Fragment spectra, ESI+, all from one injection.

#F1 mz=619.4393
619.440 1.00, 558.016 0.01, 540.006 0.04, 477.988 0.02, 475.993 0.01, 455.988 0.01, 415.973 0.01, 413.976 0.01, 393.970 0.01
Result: The ion is C31H64NaO10+. Another ion of the same compound would help confirm this. tR 438 s.

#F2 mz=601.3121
601.310 1.00 "C28H51NaO10P+ precursor", 547.248 0.02, 546.247 0.04, 545.245 0.15 "C24H43NaO10P+ (C4H8 lost)", 529.244 0.02, 528.245 0.05, 527.239 0.19 "C24H41NaO9P+ (C4H10O lost)", 501.260 0.04, 500.251 0.03, 499.243 0.23, 472.180 0.04, 471.179 0.07 "C20H33NaO9P+ (C8H18O lost)", 445.190 0.02, 444.191 0.02, 443.182 0.05 "C19H33NaO8P+ (C9H18O2 lost)", 427.186 0.03 "C19H33NaO7P+ (C9H18O3 lost)", 415.113 0.02 "C16H25NaO9P+ (C12H26O lost)", 397.099 0.02, 369.109 0.02 "C15H23NaO7P+", 316.099 0.06, 315.096 0.41, 260.029 0.01, 259.033 0.23, 231.032 0.01, 215.042 0.02, 213.030 0.03, 179.067 0.14 "C8H12NaO3+", 177.025 0.01, 159.014 0.05, 135.003 0.02
Result: Ion C28H51NaO10P+, likely [M+Na]+ of C28H51O10P; structure open. Estimated probability 0.84. tR 497 s.

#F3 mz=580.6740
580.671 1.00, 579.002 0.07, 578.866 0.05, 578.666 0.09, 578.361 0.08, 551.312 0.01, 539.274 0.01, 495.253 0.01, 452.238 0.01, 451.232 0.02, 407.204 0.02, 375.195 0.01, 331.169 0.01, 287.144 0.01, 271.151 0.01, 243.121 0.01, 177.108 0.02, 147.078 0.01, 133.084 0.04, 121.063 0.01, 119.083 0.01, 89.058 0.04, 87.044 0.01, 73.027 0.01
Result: Small ions: 89.058 C4H9O2+, 87.044 C4H7O2+, 73.027 C3H5O2+. tR 414 s.

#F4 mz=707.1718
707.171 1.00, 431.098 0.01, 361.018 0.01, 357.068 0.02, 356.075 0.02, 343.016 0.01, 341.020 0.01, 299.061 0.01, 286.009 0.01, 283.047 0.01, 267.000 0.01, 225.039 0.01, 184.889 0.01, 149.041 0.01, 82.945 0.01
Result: Likely siloxane background ion. A better scan would help confirm this. Estimated probability 0.93. tR 576 s.

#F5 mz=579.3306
577.399 0.04, 449.203 0.06, 393.133 0.06 "C16H26O9P+ (C12H26O lost)", 347.123 0.03, 319.055 0.14, 293.112 0.04, 291.063 0.07, 275.062 0.04, 263.995 0.16, 262.994 1.00 "C8H8O8P+", 244.983 0.13 "C8H6O7P+", 238.053 0.03, 237.049 0.08, 234.998 0.28, 219.004 0.13 "C7H8O6P+", 216.989 0.30 "C7H6O6P+", 191.007 0.03, 182.992 0.07, 181.992 0.03, 180.988 0.64 "C4H6O6P+", 162.978 0.07 "C4H4O5P+", 152.995 0.07 "C3H6O5P+", 145.003 0.06, 134.983 0.04 "C3H4O4P+"
Result: Ion C28H52O10P+, likely [M+H]+ of C28H51O10P; structure open. A better scan would help confirm this. Estimated probability 0.80. tR 496 s.
Ranked candidates for C28H51O10P [M+H]+: CCCCOC(=O)CC(C(=O)OCCCC)P(=O)(OCCCC)C(CC(=O)OCCCC)C(=O)OCCCC (in silico), p=0.13; none of these, p=0.87

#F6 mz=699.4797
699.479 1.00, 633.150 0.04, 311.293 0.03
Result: Ion formula probably C38H69NO8P+. What was isolated is the M+1 isotope of that ion. tR 545 s.

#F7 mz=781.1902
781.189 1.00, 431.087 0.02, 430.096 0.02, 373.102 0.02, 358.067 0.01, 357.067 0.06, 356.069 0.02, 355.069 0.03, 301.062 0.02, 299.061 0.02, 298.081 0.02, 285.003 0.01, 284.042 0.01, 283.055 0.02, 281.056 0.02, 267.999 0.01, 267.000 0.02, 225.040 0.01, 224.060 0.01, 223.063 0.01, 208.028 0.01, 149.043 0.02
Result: Likely siloxane background ion. A better scan would help confirm this. Estimated probability 0.92. tR 604 s.

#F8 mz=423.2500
311.127 0.01, 237.051 0.04, 198.999 0.04, 181.992 0.05, 180.988 1.00 "C4H6O6P+", 163.981 0.02, 162.978 0.39 "C4H4O5P+", 152.993 0.21 "C3H6O5P+", 134.982 0.26
Result: [M+H]+ of C20H39O7P; best candidate, uncertain: dibutyl 2-dibutoxyphosphorylbutanedioate, CCCCOC(=O)CC(C(=O)OCCCC)P(=O)(OCCCC)OCCCC. Class: Organic phosphonic acids and derivatives. Estimated probability 0.64. tR 451 s.
Ranked candidates for C20H39O7P [M+H]+: dibutyl 2-dibutoxyphosphorylbutanedioate, CCCCOC(=O)CC(C(=O)OCCCC)P(=O)(OCCCC)OCCCC, p=0.64; none of these, p=0.36

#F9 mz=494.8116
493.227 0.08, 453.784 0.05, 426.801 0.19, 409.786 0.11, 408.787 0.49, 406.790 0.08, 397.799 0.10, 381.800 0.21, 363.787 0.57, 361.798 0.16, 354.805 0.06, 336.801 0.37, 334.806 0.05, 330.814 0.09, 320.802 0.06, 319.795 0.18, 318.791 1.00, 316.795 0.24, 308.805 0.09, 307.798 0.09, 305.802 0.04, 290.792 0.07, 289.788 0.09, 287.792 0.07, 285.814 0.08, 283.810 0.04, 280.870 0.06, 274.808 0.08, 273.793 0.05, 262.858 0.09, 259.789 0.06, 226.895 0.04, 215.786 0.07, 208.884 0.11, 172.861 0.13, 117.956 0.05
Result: Likely inorganic or metal-containing ion. Estimated probability 0.80. tR 640 s.

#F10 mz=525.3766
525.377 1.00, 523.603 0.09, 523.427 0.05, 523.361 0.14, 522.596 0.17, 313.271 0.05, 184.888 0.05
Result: The ion is C28H54NaO7+. A better scan would help confirm this. tR 515 s.

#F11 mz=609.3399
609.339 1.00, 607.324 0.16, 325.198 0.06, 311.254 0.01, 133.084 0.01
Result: Ion formula probably C34H50NaO8+. tR 448 s.

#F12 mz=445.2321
445.231 0.62 "C20H39NaO7P+ precursor", 443.334 1.00, 390.173 0.04, 389.169 0.29 "C16H31NaO7P+ (C4H8 lost)", 371.159 0.06 "C16H29NaO6P+ (C4H10O lost)", 345.178 0.02, 344.168 0.02, 343.164 0.07, 334.108 0.02, 333.106 0.15 "C12H23NaO7P+ (C8H16 lost)", 316.100 0.04, 315.096 0.22 "C12H21NaO6P+ (C8H18O lost)", 289.116 0.02, 287.100 0.06 "C11H21NaO5P+ (C9H18O2 lost)", 277.044 0.02, 260.036 0.02, 259.033 0.22 "C8H13NaO6P+ (C12H26O lost)", 233.090 0.02, 231.037 0.03, 202.967 0.01, 180.070 0.02, 179.066 0.25 "C8H12NaO3+", 177.027 0.02, 159.016 0.06, 123.003 0.01
Result: Ion formula probably C20H39NaO7P+. Class: Organic phosphonic acids and derivatives. Estimated probability 0.90. tR 451 s.

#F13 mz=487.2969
487.301 0.02 "C29H44O4P+ precursor", 485.339 0.02, 432.235 0.03, 431.233 0.09 "C25H36O4P+ (C4H8 lost)", 393.187 0.01, 377.181 0.03, 376.173 0.26, 375.171 1.00 "C21H28O4P+ (C8H16 lost)", 337.118 0.02, 321.114 0.01, 320.110 0.13, 319.108 0.73 "C17H20O4P+ (C12H24 lost)", 265.046 0.01, 264.049 0.06, 263.045 0.42 "C13H12O4P+"
Result: [M+H]+ of C29H43O4P; best candidate, uncertain: CC(C)(C)c1cc2c(c(C(C)(C)C)c1)OP(=O)(O)Oc1c(cc(C(C)(C)C)cc1C(C)(C)C)C2. Class: Organic phosphoric acids and derivatives. Estimated probability 0.53. tR 468 s.
Ranked candidates for C29H43O4P [M+H]+: CC(C)(C)c1cc2c(c(C(C)(C)C)c1)OP(=O)(O)Oc1c(cc(C(C)(C)C)cc1C(C)(C)C)C2, p=0.53; CC(C)(C)c1ccc2c(C(C)(C)C)c1Cc1c(C(C)(C)C)ccc(c1C(C)(C)C)OP(=O)(O)O2, p=0.04; COP1(=O)Oc2c(cc(C(C)(C)C)cc2C(C)(C)C)-c2cc(C(C)(C)C)cc(C(C)(C)C)c2O1, p=0.04; CC(C)(C)c1cc2c(c(C(C)(C)C)c1)Cc1c(cc(C(C)(C)C)cc1C(C)(C)C)OP(=O)(O)O2, p=0.04; none of these, p=0.35

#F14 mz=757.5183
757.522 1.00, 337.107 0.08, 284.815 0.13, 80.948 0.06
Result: Ion formula probably C43H75NaO7P+. Another ion of the same compound would help confirm this. tR 564 s.

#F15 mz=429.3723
429.372 1.00 "C29H49O2+ precursor", 427.347 0.05, 427.303 0.04, 412.373 0.08, 411.358 0.18, 393.348 0.05 "C29H45+ (2 H2O lost)", 331.301 0.06 "C23H39O+ (C6H10O lost)", 253.195 0.05, 229.155 0.04, 225.165 0.05 "C17H21+", 201.124 0.03, 189.130 0.08 "C13H17O+", 184.885 0.06, 175.112 0.13 "C12H15O+", 163.149 0.06 "C12H19+", 159.114 0.06, 157.100 0.08 "C12H13+", 149.130 0.06, 137.130 0.05, 135.114 0.08, 133.102 0.04 "C10H13+", 123.115 0.06 "C9H15+", 121.099 0.07, 119.085 0.04 "C9H11+", 107.085 0.07 "C8H11+", 107.048 0.05 "C7H7O+", 95.086 0.15 "C7H11+", 93.069 0.05 "C7H9+", 83.084 0.04, 81.067 0.04
Result: The ion is C29H49O2+. Estimated probability 0.97. tR 566 s.

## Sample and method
Species: Homo sapiens
Acquired on: maXis
Preparation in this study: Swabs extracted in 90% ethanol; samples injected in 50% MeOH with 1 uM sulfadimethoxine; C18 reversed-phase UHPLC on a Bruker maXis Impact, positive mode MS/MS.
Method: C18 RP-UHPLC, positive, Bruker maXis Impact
Treatment: before probiotic supplement
Material: vaginal swab
Clinical group: pregnant
Title: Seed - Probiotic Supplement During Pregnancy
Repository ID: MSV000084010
